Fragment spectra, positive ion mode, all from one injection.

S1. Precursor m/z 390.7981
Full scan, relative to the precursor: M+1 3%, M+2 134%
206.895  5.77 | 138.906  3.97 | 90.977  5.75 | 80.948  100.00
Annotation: Likely inorganic or metal-containing ion. (p = 0.80). RT = 502 s Collision energy 50.

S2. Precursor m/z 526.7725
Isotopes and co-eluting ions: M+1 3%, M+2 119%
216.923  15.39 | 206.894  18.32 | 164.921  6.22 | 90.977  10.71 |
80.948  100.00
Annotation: Likely inorganic or metal-containing ion. (p = 0.80). RT = 502 s Collision energy 50.

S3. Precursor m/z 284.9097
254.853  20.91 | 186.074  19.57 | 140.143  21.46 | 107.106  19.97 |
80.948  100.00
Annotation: Likely salt cluster ion: C3H3O6ClNa5+. This scan alone may not settle the call. (p = 0.93). RT = 502 s Collision energy 50.

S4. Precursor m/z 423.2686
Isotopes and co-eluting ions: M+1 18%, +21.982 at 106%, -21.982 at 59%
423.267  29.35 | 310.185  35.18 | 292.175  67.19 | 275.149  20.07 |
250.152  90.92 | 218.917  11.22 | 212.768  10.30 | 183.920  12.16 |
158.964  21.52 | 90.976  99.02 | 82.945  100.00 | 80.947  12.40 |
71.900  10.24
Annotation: Ion formula C18H36N6NaO4+; adduct and structure open. Another ion of the same compound would help confirm this. Some main peaks are unassigned, so the spectrum may be mixed. RT = 502 s Collision energy 50.

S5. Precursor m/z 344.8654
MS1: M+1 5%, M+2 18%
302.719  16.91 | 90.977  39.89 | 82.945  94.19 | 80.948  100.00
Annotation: Likely inorganic or metal-containing ion. (p = 0.80). RT = 503 s Collision energy 50.

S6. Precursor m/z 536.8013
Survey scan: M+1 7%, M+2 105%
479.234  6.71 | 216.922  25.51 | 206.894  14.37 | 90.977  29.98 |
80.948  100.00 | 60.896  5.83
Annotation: Likely inorganic or metal-containing ion. (p = 0.80). RT = 503 s Collision energy 50.

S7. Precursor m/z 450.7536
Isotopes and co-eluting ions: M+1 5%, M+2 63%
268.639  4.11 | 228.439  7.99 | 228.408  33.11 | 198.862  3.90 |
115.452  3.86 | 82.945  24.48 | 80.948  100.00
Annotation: Likely inorganic or metal-containing ion. This scan alone may not settle the call. (p = 0.78). RT = 503 s Collision energy 50.

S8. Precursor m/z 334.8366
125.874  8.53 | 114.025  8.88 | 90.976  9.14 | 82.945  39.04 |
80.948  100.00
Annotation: Likely inorganic or metal-containing ion. This scan alone may not settle the call. (p = 0.78). RT = 503 s Collision energy 50.

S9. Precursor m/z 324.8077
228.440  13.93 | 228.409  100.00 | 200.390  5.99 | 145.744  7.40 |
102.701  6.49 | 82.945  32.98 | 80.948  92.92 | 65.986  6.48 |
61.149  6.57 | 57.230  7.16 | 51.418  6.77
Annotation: Likely inorganic or metal-containing ion. This scan alone may not settle the call. (p = 0.78). RT = 503 s Collision energy 50.

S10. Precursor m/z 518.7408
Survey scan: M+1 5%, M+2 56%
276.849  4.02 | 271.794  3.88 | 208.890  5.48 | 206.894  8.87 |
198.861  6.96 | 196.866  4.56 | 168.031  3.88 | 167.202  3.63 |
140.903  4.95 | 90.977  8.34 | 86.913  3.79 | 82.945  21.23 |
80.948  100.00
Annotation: Likely inorganic or metal-containing ion. (p = 0.80). RT = 503 s Collision energy 50.

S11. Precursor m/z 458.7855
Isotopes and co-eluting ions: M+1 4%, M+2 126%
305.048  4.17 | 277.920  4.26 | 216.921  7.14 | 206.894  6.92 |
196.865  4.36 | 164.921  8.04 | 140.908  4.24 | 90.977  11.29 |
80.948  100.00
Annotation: Likely inorganic or metal-containing ion. (p = 0.80). RT = 503 s Collision energy 50.

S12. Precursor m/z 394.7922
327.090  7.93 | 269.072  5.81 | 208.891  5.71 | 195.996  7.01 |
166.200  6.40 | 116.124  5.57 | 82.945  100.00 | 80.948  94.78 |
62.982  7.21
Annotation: Likely inorganic or metal-containing ion. (p = 0.80). RT = 503 s Collision energy 50.

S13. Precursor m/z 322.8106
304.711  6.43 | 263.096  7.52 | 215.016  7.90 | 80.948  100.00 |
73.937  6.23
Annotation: Likely inorganic or metal-containing ion. (p = 0.65). RT = 503 s Collision energy 50.

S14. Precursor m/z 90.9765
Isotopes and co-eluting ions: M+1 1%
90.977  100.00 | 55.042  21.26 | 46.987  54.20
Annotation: Likely inorganic or metal-containing ion. This scan alone may not settle the call. (p = 0.78). RT = 504 s Collision energy 50.

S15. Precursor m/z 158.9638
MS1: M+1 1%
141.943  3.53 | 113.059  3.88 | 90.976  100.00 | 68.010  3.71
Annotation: Likely inorganic or metal-containing ion. (p = 0.65). RT = 504 s Collision energy 50.

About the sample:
Organism: Escherichia coli
Mass spectrometer: Thermo Orbitrap Exploris 240
Sample: time: 0 h; dose: 4x MIC; material: culture supernatant; strain: clinical isolate
Project: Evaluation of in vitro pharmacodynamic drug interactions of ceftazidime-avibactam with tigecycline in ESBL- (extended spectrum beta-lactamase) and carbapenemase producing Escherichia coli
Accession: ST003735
